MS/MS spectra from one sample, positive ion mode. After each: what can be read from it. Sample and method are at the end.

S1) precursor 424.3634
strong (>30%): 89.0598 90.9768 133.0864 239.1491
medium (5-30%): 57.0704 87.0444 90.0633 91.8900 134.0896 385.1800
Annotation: Likely Laureth-5, CCCCCCCCCCCCOCCOCCOCCOCCOCCO or a close isomer (C22H46O6, [M+NH4]+). Class: Organooxygen compounds. Confidence 0.74. Retention 377 s.
Structure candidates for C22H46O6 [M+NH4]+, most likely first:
  Laureth-5, CCCCCCCCCCCCOCCOCCOCCOCCOCCO, p=0.47
  CCCCCCCCCCC(C)OCCOCCOCCOCCOCCO, p=0.17
  CCCCCCCCCC(CC)OCCOCCOCCOCCOCCO, p=0.09
  CCCCCCCC(CCCC)OCCOCCOCCOCCOCCO, p=0.04
  other, p=0.23
Peak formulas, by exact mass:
  57.0704: C4H9+
  87.0444: C4H7O2+
  239.1491: C10H23O6+

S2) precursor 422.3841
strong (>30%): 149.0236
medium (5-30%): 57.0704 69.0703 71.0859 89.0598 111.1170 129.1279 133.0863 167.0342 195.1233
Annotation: Best ion formula, uncertain: C23H52NO5+. Retention 378 s.

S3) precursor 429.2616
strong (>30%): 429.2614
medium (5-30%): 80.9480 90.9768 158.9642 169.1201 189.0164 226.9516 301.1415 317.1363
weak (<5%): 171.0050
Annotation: The ion is C21H42KO6+. Another ion of the same compound would help confirm this. Retention 380 s.

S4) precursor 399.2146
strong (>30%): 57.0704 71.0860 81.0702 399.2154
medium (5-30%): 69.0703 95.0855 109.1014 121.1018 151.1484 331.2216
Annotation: Best ion formula, uncertain: C22H32NaO5+. This scan alone may not settle the call. Confidence 0.73. Retention 381 s.
Peak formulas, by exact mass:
  57.0704: C4H9+
  69.0703: C5H9+
  71.0860: C5H11+
  81.0702: C6H9+
  95.0855: C7H11+
  109.1014: C8H13+
  121.1018: C9H13+
  151.1484: C11H19+
  399.2154: C22H32NaO5+ (precursor)

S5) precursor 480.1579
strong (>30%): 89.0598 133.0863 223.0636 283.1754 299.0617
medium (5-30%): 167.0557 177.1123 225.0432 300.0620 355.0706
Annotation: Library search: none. Formula: undetermined. Fragments with one fitting formula: 133.0863 C6H13O3+, 89.0598 C4H9O2+. Often a marker: 133.0863 (polyethylene glycol unit), 89.0598 (polyethylene glycol unit); isomers are possible. Retention 382 s.

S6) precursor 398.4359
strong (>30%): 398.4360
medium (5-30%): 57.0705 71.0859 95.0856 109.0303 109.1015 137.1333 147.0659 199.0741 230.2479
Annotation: Best ion formula, uncertain: C26H56NO+. Confidence 0.79. Retention 382 s.
Structure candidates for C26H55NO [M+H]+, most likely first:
  CCCCCCCCCCCCC(CCCCCCCCCCCC)CNO, p=0.08
  (pentacosan-13-ylamino)methanol, CCCCCCCCCCCCC(CCCCCCCCCCCC)NCO, p=0.04
  other, p=0.88
Peak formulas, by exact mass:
  57.0705: C4H9+
  71.0859: C5H11+
  95.0856: C7H11+
  109.1015: C8H13+
  137.1333: C10H17+
  230.2479: C14H32NO+
  398.4360: C26H56NO+ (precursor)

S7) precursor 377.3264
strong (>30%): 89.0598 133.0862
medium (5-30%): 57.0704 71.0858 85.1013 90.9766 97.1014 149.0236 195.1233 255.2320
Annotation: Likely formula C21H44O5 ([M+H]+, ion C21H45O5+). Class: Organooxygen compounds. Confidence 0.90. Retention 383 s.
Structure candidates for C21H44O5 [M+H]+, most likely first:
  2-[2-[2-(2-tridecoxyethoxy)ethoxy]ethoxy]ethanol, CCCCCCCCCCCCCOCCOCCOCCOCCO, p=0.32
  other, p=0.68
Peak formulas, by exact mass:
  57.0704: C4H9+
  71.0858: C5H11+
  85.1013: C6H13+
  97.1014: C7H13+
  195.1233: C8H19O5+

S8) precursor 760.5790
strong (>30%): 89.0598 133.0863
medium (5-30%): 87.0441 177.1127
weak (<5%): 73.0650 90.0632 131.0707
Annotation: Tentatively CCCCCCCCCCCCCCOCCOCCOCCOCCOCCOCCOCCOCCOCCOCCOCCOCCO or a related isomer (C38H78O13, [M+NH4]+). Confidence 0.64. Retention 384 s.
Structure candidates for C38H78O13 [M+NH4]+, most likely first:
  CCCCCCCCCCCCCCOCCOCCOCCOCCOCCOCCOCCOCCOCCOCCOCCOCCO, p=0.64
  other, p=0.36
Peak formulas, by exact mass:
  87.0441: C4H7O2+
  89.0598: C4H9O2+
  131.0707: C6H11O3+
  133.0863: C6H13O3+
  177.1127: C8H17O4+

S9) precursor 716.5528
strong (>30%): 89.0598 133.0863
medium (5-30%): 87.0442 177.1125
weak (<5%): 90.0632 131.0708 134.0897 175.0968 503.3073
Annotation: Likely formula C36H74O12 ([M+NH4]+, ion C36H78NO12+). Confidence 0.76. Retention 386 s.
Structure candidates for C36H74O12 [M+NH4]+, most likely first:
  CCCCCCCCCCCCCCOCCOCCOCCOCCOCCOCCOCCOCCOCCOCCOCCO, p=0.46
  other, p=0.54
Peak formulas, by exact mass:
  87.0442: C4H7O2+
  89.0598: C4H9O2+
  133.0863: C6H13O3+
  177.1125: C8H17O4+

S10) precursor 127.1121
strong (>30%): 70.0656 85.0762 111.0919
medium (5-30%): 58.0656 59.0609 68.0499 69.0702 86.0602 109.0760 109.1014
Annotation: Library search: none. Formula: undetermined. Losses from the precursor: H2O to 109.1014. Fragments with one fitting formula: 111.0919 C6H11N2+, 109.1014 C8H13+, 85.0762 C4H9N2+, 70.0656 C4H8N+, 69.0702 C5H9+, 68.0499 C4H6N+, 59.0609 C2H7N2+, 58.0656 C3H8N+. Often a marker: 70.0656 (proline immonium); isomers are possible. Retention 391 s.

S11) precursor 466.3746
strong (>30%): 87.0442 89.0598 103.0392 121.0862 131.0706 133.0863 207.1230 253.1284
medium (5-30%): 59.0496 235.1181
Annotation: Likely formula C24H48O7 ([M+NH4]+, ion C24H52NO7+). Confidence 0.82. Retention 392 s.
Peak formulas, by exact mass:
  59.0496: C3H7O+
  87.0442: C4H7O2+
  103.0392: C4H7O3+
  121.0862: C5H13O3+
  131.0706: C6H11O3+
  207.1230: C9H19O5+
  235.1181: C10H19O6+
  253.1284: C10H21O7+

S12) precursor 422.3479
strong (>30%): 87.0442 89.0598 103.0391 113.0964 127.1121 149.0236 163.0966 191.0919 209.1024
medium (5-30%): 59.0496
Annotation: Likely formula C22H44O6 ([M+NH4]+, ion C22H48NO6+). Confidence 0.88. Retention 393 s.
Peak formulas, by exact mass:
  59.0496: C3H7O+
  87.0442: C4H7O2+
  103.0391: C4H7O3+
  113.0964: C7H13O+
  127.1121: C8H15O+
  163.0966: C7H15O4+
  191.0919: C8H15O5+
  209.1024: C8H17O6+

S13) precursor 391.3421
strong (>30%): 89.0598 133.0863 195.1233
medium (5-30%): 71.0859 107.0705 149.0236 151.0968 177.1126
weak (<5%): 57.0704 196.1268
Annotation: Likely 2-[2-[2-(2-tetradecoxyethoxy)ethoxy]ethoxy]ethanol, CCCCCCCCCCCCCCOCCOCCOCCOCCO or a close isomer (C22H46O5, [M+H]+). Class: Organooxygen compounds. Confidence 0.71. Retention 397 s.
Structure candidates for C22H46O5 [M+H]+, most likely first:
  2-[2-[2-(2-tetradecoxyethoxy)ethoxy]ethoxy]ethanol, CCCCCCCCCCCCCCOCCOCCOCCOCCO, p=0.71
  other, p=0.29
Peak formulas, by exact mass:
  71.0859: C5H11+
  107.0705: C4H11O3+
  151.0968: C6H15O4+
  195.1233: C8H19O5+

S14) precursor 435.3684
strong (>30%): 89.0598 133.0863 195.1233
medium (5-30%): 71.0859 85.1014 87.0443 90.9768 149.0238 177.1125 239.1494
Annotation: Likely formula C24H50O6 ([M+H]+, ion C24H51O6+). Class: Organooxygen compounds. Confidence 0.87. Retention 397 s.
Structure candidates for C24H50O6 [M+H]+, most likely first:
  CCCCCCCCCCCCCCOCCOCCOCCOCCOCCO, p=0.43
  other, p=0.57
Peak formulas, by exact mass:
  71.0859: C5H11+
  85.1014: C6H13+
  87.0443: C4H7O2+
  195.1233: C8H19O5+
  239.1494: C10H23O6+

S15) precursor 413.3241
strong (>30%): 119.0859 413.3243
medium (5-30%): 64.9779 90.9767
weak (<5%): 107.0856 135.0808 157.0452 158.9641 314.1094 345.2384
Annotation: Tentatively 2-[2-[2-(2-tetradecoxyethoxy)ethoxy]ethoxy]ethanol, CCCCCCCCCCCCCCOCCOCCOCCOCCO or a related isomer (C22H46O5, [M+Na]+). Class: Organooxygen compounds. Another ion of the same compound would help confirm this. Confidence 0.60. Retention 398 s.
Peak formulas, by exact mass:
  107.0856: C8H11+
  119.0859: C9H11+
  135.0808: C9H11O+
  413.3243: C22H46NaO5+ (precursor)

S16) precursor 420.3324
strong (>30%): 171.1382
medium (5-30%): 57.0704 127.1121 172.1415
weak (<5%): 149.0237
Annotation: Tentatively Triethylene glycol bis(2-ethylhexanoate), CCCCC(CC)C(=O)OCCOCCOCCOC(=O)C(CC)CCCC (C22H42O6, [M+NH4]+). Confidence 0.58. Retention 401 s.
Structure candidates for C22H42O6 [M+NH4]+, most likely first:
  Triethylene glycol bis(2-ethylhexanoate), CCCCC(CC)C(=O)OCCOCCOCCOC(=O)C(CC)CCCC, p=0.58
  other, p=0.42
Peak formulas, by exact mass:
  57.0704: C4H9+
  127.1121: C8H15O+
  171.1382: C10H19O2+

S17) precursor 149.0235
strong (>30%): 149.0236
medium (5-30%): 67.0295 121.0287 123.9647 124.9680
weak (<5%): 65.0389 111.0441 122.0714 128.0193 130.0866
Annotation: The ion is C8H5O3+. Possibly formed in the source. Retention 404 s.

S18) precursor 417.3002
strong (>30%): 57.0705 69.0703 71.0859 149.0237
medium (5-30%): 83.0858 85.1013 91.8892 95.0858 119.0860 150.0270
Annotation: Best ion formula, uncertain: C26H41O4+. Confidence 0.57. Retention 406 s.
Peak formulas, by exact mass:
  57.0705: C4H9+
  69.0703: C5H9+
  71.0859: C5H11+
  83.0858: C6H11+
  85.1013: C6H13+
  95.0858: C7H11+
  119.0860: C9H11+
  149.0237: C8H5O3+

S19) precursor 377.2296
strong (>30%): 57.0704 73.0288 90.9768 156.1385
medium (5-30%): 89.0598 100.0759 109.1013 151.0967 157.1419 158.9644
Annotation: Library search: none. Formula: undetermined. Fragments with one fitting formula: 156.1385 C9H18NO+, 151.0967 C6H15O4+, 109.1013 C8H13+, 100.0759 C5H10NO+, 89.0598 C4H9O2+, 73.0288 C3H5O2+, 57.0704 C4H9+. Often a marker: 89.0598 (polyethylene glycol unit); isomers are possible. Retention 408 s.

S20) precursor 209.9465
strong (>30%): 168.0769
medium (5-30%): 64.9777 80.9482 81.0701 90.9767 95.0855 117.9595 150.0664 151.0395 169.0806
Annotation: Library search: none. Formula: undetermined. Retention 409 s.

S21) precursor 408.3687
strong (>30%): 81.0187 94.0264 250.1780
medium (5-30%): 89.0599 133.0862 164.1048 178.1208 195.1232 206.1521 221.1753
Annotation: Tentatively 2-[2-[2-(2-tetradecoxyethoxy)ethoxy]ethoxy]ethanol, CCCCCCCCCCCCCCOCCOCCOCCOCCO or a related isomer (C22H46O5, [M+NH4]+). Confidence 0.50. Retention 416 s.
Structure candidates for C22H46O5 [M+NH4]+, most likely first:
  2-[2-[2-(2-tetradecoxyethoxy)ethoxy]ethoxy]ethanol, CCCCCCCCCCCCCCOCCOCCOCCOCCO, p=0.41
  other, p=0.59
Peak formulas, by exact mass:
  81.0187: CH5O4+
  195.1232: C8H19O5+
  221.1753: C11H25O4+

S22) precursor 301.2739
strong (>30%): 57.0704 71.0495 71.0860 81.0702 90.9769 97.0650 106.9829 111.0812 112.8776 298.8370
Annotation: Best ion formula, uncertain: C18H37O3+. Confidence 0.84. Retention 416 s.
Structure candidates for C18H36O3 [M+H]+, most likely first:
  2-Hydroxyethyl palmitate, CCCCCCCCCCCCCCCC(=O)OCCO, p=0.20
  dodecyl 6-hydroxyhexanoate, CCCCCCCCCCCCOC(=O)CCCCCO, p=0.13
  Hydroxystearate, CCCCCCCCCCCCCCCCCC(=O)OO, p=0.05
  2-butoxyethyl dodecanoate, CCCCCCCCCCCC(=O)OCCOCCCC, p=0.05
  2-hexoxyethyl decanoate, CCCCCCCCCC(=O)OCCOCCCCCC, p=0.03
  other, p=0.54
Peak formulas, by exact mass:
  57.0704: C4H9+
  71.0495: C4H7O+
  71.0860: C5H11+
  81.0702: C6H9+
  97.0650: C6H9O+
  111.0812: C7H11O+

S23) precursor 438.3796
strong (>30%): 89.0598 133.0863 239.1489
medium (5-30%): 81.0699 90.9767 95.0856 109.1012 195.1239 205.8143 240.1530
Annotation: Likely formula C23H48O6 ([M+NH4]+, ion C23H52NO6+). Class: Organooxygen compounds. Confidence 0.87. Retention 419 s.
Structure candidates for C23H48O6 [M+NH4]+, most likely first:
  2-[2-[2-[2-(2-tridecoxyethoxy)ethoxy]ethoxy]ethoxy]ethanol, CCCCCCCCCCCCCOCCOCCOCCOCCOCCO, p=0.13
  CCCCCCCCCCCC(C)OCCOCCOCCOCCOCCO (in silico), p=0.08
  CCCCCCCC(CCCCC)OCCOCCOCCOCCOCCO, p=0.03
  other, p=0.76
Peak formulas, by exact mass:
  81.0699: C6H9+
  95.0856: C7H11+
  109.1012: C8H13+
  195.1239: C8H19O5+
  239.1489: C10H23O6+

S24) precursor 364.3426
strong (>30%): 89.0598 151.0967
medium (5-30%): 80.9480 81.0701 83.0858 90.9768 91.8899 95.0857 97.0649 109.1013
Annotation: Best ion formula, uncertain: C20H46NO4+. Confidence 0.72. Retention 419 s.
Structure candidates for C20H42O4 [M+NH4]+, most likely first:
  2-[2-(2-tetradecoxyethoxy)ethoxy]ethanol, CCCCCCCCCCCCCCOCCOCCOCCO, p=0.44
  2-[2-(2-tetradecan-2-yloxyethoxy)ethoxy]ethanol, CCCCCCCCCCCCC(C)OCCOCCOCCO, p=0.06
  other, p=0.50
Peak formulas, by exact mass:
  81.0701: C6H9+
  83.0858: C6H11+
  95.0857: C7H11+
  97.0649: C6H9O+
  109.1013: C8H13+
  151.0967: C6H15O4+

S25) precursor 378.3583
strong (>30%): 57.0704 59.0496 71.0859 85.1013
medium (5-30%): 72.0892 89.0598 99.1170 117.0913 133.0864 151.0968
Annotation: Tentatively 1-[1-(1-dodecoxypropan-2-yloxy)propan-2-yloxy]propan-2-ol, CCCCCCCCCCCCOCC(C)OCC(C)OCC(C)O or a related isomer (C21H44O4, [M+NH4]+). Class: Organooxygen compounds. Confidence 0.68. Retention 421 s.
Structure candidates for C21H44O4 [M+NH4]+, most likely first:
  1-[1-(1-dodecoxypropan-2-yloxy)propan-2-yloxy]propan-2-ol, CCCCCCCCCCCCOCC(C)OCC(C)OCC(C)O, p=0.68
  2-[2-(2-dodecoxypropoxy)propoxy]propan-1-ol, CCCCCCCCCCCCOC(C)COC(C)COC(C)CO, p=0.08
  other, p=0.24
Peak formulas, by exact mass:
  57.0704: C4H9+
  59.0496: C3H7O+
  71.0859: C5H11+
  85.1013: C6H13+
  99.1170: C7H15+
  117.0913: C6H13O2+
  151.0968: C6H15O4+

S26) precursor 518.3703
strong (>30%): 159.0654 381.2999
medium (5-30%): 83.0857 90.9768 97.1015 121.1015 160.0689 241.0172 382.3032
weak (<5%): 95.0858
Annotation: Likely formula C27H48O8 ([M+NH4]+, ion C27H52NO8+). Confidence 0.74. Retention 427 s.
Structure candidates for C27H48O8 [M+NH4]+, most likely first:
  2,3-diacetyloxypropyl 12-acetyloxyoctadecanoate, CCCCCCC(CCCCCCCCCCC(=O)OCC(COC(C)=O)OC(C)=O)OC(C)=O, p=0.28
  1,3-diacetyloxypropan-2-yl 10-acetyloxyoctadecanoate, CCCCCCCCC(CCCCCCCCC(=O)OC(COC(C)=O)COC(C)=O)OC(C)=O, p=0.09
  CCCCCCCC(CCCCCCCCCC(=O)OCC(COC(C)=O)OC(C)=O)OC(C)=O, p=0.09
  2,3-diacetyloxypropyl 10-acetyloxyoctadecanoate, CCCCCCCCC(CCCCCCCCC(=O)OCC(COC(C)=O)OC(C)=O)OC(C)=O, p=0.08
  2,3-diacetyloxypropyl 9-acetyloxyoctadecanoate, CCCCCCCCCC(CCCCCCCC(=O)OCC(COC(C)=O)OC(C)=O)OC(C)=O, p=0.06
  other, p=0.40
Peak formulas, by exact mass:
  83.0857: C6H11+
  95.0858: C7H11+
  97.1015: C7H13+
  121.1015: C9H13+
  159.0654: C7H11O4+
  381.2999: C23H41O4+

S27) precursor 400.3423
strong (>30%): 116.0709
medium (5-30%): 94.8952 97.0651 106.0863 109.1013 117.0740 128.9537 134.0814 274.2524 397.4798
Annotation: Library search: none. Tentative formulas, best first: C23H46NO4+, score 0.70. Assuming C23H46NO4+: main product ions: 134.0814 C5H12NO3+, 116.0709 C5H10NO2+, 109.1013 C8H13+, 106.0863 C4H12NO2+, 97.0651 C6H9O+. Retention 429 s.

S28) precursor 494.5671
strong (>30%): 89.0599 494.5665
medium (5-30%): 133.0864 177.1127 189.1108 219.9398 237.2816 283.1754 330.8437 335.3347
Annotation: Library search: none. Formula: undetermined. Fragments with one fitting formula: 133.0864 C6H13O3+, 89.0599 C4H9O2+. Often a marker: 133.0864 (polyethylene glycol unit), 89.0599 (polyethylene glycol unit); isomers are possible. Retention 430 s.

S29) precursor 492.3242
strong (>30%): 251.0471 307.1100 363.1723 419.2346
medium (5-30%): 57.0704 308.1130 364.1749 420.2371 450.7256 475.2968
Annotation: Tentatively bis(2,4-ditert-butylphenyl) hydrogen phosphate, CC(C)(C)c1ccc(OP(=O)(O)Oc2ccc(C(C)(C)C)cc2C(C)(C)C)c(C(C)(C)C)c1 (C28H43O4P, [M+NH4]+). Class: Organic phosphoric acids and derivatives. Confidence 0.63. Retention 431 s.
Structure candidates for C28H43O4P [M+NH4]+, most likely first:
  bis(2,4-ditert-butylphenyl) hydrogen phosphate, CC(C)(C)c1ccc(OP(=O)(O)Oc2ccc(C(C)(C)C)cc2C(C)(C)C)c(C(C)(C)C)c1, p=0.63
  bis(2,6-ditert-butylphenyl) hydrogen phosphate, CC(C)(C)c1cccc(C(C)(C)C)c1OP(=O)(O)Oc1c(C(C)(C)C)cccc1C(C)(C)C, p=0.04
  bis(3,5-ditert-butylphenyl) hydrogen phosphate, CC(C)(C)c1cc(OP(=O)(O)Oc2cc(C(C)(C)C)cc(C(C)(C)C)c2)cc(C(C)(C)C)c1, p=0.03
  other, p=0.30
Peak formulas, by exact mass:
  57.0704: C4H9+
  251.0471: C12H12O4P+
  307.1100: C16H20O4P+
  363.1723: C20H28O4P+
  419.2346: C24H36O4P+
  475.2968: C28H44O4P+

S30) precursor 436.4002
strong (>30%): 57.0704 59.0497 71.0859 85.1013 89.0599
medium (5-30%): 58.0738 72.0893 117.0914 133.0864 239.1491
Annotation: Tentatively CCCCCCCCCCCCOCC(C)OCC(C)OCC(C)OCC(C)O or a related isomer (C24H50O5, [M+NH4]+). Class: Organooxygen compounds. Confidence 0.56. Retention 432 s.
Structure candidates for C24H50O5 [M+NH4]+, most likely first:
  CCCCCCCCCCCCOCC(C)OCC(C)OCC(C)OCC(C)O, p=0.56
  2-[2-[2-(2-dodecoxypropoxy)propoxy]propoxy]propan-1-ol, CCCCCCCCCCCCOC(C)COC(C)COC(C)COC(C)CO, p=0.21
  other, p=0.23
Peak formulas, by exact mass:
  57.0704: C4H9+
  59.0497: C3H7O+
  71.0859: C5H11+
  85.1013: C6H13+
  117.0914: C6H13O2+
